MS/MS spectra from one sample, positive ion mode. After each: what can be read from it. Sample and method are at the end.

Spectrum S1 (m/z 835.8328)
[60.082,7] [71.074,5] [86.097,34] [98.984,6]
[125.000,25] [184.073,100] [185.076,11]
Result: Low-mass fragments fit 86.097 C5H12N+, 60.082 C3H10N+. No formula scored well. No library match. The spectrum may be mixed. It comes off at 506 s. Collision energy 40.

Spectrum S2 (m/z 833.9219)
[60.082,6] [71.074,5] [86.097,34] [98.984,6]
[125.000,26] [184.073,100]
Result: Low-mass fragments fit 86.097 C5H12N+, 60.082 C3H10N+. No formula scored well. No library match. The spectrum may be mixed. It comes off at 507 s. Collision energy 40.

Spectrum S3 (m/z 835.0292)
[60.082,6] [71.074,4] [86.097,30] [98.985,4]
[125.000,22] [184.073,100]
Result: Low-mass fragments fit 86.097 C5H12N+, 60.082 C3H10N+. No formula scored well. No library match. The spectrum may be mixed. It comes off at 503 s. Collision energy 40.

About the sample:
Organism or sample type: Mus musculus
Acquired on: Thermo Q Exactive Plus Orbitrap
Treatment: transverse aortic constriction
Genotype: Fgf21 floxed control (wild type)
Method: positive ion mode, reversed phase C18
Time: 2 weeks post-surgery
Material: heart
Sample: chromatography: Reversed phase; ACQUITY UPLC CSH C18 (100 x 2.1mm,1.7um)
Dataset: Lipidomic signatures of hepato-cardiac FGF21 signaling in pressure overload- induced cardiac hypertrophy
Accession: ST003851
